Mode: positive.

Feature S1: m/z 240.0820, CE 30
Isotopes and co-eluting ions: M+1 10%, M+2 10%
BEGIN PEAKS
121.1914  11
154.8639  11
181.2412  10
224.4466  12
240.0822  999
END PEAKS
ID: Composition C10H19KNOS+; not identified further. This ion alone may not settle the call. tR 1.1 min.

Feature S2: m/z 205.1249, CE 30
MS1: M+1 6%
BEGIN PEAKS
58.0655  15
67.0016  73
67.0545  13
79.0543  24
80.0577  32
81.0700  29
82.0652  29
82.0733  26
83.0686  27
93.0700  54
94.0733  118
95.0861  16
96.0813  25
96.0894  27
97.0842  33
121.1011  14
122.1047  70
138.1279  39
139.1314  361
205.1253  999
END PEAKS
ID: Formula: undetermined. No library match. tR 1.1 min.

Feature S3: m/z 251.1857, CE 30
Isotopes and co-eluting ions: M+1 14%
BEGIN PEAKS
57.0338  62 C3H5O+ (C9H22O4 lost)
59.0495  999 C3H7O+ (C9H20O4 lost)
117.0912  200 C6H13O2+ (C6H14O3 lost)
251.1852  36 C12H27O5+ (precursor)
END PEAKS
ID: [M+H]+ of C12H26O5; best candidate, uncertain: Tetrapropylene glycol, CC(O)COC(C)COC(C)COC(C)CO. tR 1.1 min.
Chance of each structure for C12H26O5 [M+H]+: Tetrapropylene glycol, CC(O)COC(C)COC(C)COC(C)CO (0.54); CC(O)COCC(C)OC(C)COCC(C)O (0.07); 1-[2-[2-(2-hydroxypropoxy)propoxy]propoxy]propan-2-ol, CC(O)COCC(C)OCC(C)OCC(C)O (0.06); 3-[3-[3-(3-hydroxypropoxy)propoxy]propoxy]propan-1-ol, OCCCOCCCOCCCOCCCO (0.04); something else (0.29)

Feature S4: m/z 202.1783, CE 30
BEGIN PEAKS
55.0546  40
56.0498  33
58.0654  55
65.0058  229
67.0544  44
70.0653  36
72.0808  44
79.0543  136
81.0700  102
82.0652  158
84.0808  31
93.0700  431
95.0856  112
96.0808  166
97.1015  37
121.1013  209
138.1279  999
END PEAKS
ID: Formula: undetermined. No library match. The spectrum may be mixed. tR 1.1 min.

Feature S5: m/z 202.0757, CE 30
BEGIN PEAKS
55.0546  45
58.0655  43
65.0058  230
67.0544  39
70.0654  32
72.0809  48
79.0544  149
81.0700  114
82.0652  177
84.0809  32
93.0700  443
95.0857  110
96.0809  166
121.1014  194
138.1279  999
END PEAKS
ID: Low-mass fragments fit 96.0809 C6H10N+, 95.0857 C7H11+, 93.0700 C7H9+, 82.0652 C5H8N+, 81.0700 C6H9+, 79.0544 C6H7+. Formula: undetermined. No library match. The spectrum may be mixed. tR 1.1 min.

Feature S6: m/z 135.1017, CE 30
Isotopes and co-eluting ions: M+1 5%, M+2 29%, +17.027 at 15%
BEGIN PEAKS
56.8242  100
64.6274  105
67.1616  107
73.0648  999 C4H9O+ (C2H6O2 lost)
103.1720  129
END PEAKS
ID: Ion C6H15O3+, likely [M+H]+ of C6H14O3; structure open. A better scan would help confirm this. tR 1.1 min.
Chance of each structure for C6H14O3 [M+H]+: 2-(2-Ethoxyethoxy)ethanol, CCOCCOCCO (0.31); something else (0.69)

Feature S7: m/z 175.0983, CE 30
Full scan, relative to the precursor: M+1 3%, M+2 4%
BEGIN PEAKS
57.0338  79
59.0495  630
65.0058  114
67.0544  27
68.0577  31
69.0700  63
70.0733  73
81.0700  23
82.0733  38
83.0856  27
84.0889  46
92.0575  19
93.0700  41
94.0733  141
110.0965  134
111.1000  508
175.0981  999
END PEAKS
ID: Ion C8H16NOS+, likely [M+H]+ of C8H15NOS; structure open. What was isolated is the M+1 isotope of that ion. tR 1.1 min.

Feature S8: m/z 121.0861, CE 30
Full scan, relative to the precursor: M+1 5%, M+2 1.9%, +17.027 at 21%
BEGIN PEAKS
59.0495  999 C3H7O+ (C2H6O2 lost)
89.0598  51 C4H9O2+ (CH4O lost)
END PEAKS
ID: Ion C5H13O3+, likely [M+H]+ of C5H12O3; structure open. tR 1.2 min.
Chance of each structure for C5H12O3 [M+H]+: 2-(2-Methoxyethoxy)ethanol, COCCOCCO (0.46); something else (0.54)

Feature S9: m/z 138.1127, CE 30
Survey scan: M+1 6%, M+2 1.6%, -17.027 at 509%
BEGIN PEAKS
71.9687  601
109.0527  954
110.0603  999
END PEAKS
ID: Composition C5H16NO3+; not identified further. This ion alone may not settle the call. tR 1.2 min.

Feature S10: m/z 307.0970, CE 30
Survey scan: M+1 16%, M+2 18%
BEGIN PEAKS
87.0264  33
145.0143  52 C6H9S2+ (C6H14N2OS lost)
167.0640  37
195.0954  171 C10H15N2S+ (C2H8OS2 lost)
241.0831  116 C11H17N2S2+ (CH6OS lost)
243.0988  999 C11H19N2S2+ (CH4OS lost)
289.0867  131 C12H21N2S3+ (H2O lost)
307.0969  385 C12H23N2OS3+ (precursor)
END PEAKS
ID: Ion formula probably C12H23N2OS3+. tR 1.2 min.

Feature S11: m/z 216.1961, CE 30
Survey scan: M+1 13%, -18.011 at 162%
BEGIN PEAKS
53.0390  83 C4H5+ (C8H21NO2 lost)
55.0546  102 C4H7+ (C8H19NO2 lost)
57.0702  190 C4H9+ (C8H17NO2 lost)
69.0701  140 C5H9+ (C7H17NO2 lost)
77.0385  60 C6H5+ (C6H21NO2 lost)
81.0700  213 C6H9+ (C6H17NO2 lost)
83.0856  388 C6H11+ (C6H15NO2 lost)
93.0701  62 C7H9+ (C5H17NO2 lost)
95.0493  291 C6H7O+ (C6H19NO lost)
95.0857  114 C7H11+ (C5H15NO2 lost)
96.0440  66
97.0649  121 C6H9O+ (C6H17NO lost)
97.1014  254 C7H13+ (C5H13NO2 lost)
105.0450  161
107.0857  170 C8H11+ (C4H15NO2 lost)
109.1014  59 C8H13+ (C4H13NO2 lost)
111.0804  104 C7H11O+ (C5H15NO lost)
121.1013  128 C9H13+ (C3H13NO2 lost)
125.0963  106
135.1169  60 C10H15+ (C2H11NO2 lost)
142.0039  92
142.9961  999
152.1070  181
160.0224  803
163.1483  676 C12H19+ (2 H2O + NH3 lost)
181.1588  395 C12H21O+ (H2O + NH3 lost)
198.1856  213 C12H24NO+ (H2O lost)
216.1960  101 C12H26NO2+ (precursor)
END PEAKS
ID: Ion formula probably C12H26NO2+. tR 1.2 min.

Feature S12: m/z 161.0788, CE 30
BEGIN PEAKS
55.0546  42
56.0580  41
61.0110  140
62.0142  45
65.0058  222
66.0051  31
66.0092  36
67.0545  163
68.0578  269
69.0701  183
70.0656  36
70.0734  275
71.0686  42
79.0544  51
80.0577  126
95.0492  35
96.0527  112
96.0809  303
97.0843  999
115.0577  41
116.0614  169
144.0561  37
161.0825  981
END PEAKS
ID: Low-mass fragments fit 96.0809 C6H10N+. Formula: undetermined. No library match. The spectrum may be mixed. tR 1.2 min.

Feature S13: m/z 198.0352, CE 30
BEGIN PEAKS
57.0702  341 C4H9+ (C3H4KNOS lost)
83.0856  534 C6H11+ (CH2KNOS lost)
97.1012  433 C7H13+ (KNOS lost)
181.0259  999
END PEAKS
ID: Composition C7H13KNOS+; not identified further. This ion alone may not settle the call. The spectrum may be mixed. tR 1.2 min.

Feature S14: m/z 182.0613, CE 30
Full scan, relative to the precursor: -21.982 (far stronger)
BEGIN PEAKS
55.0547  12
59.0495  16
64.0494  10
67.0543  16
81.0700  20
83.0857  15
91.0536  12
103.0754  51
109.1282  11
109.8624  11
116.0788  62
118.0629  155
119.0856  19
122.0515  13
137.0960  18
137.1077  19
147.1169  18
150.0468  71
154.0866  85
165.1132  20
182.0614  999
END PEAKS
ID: Ion formula probably C7H13NNaOS+. A better scan would help confirm this. tR 1.2 min.

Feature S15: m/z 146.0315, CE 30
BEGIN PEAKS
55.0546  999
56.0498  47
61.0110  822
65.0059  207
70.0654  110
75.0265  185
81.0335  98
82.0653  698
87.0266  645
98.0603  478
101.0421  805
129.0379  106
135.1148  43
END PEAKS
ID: Low-mass fragments fit 81.0335 C5H5O+. Formula: undetermined. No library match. The spectrum may be mixed. tR 1.2 min.

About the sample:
Organism or sample type: Arabidopsis thaliana
MS platform: Thermo Q Exactive HF hybrid Orbitrap
Material: plant tissue
Method: HILIC amide, positive mode
Data set: Arabidopsis Nit1 knockout metabolomics
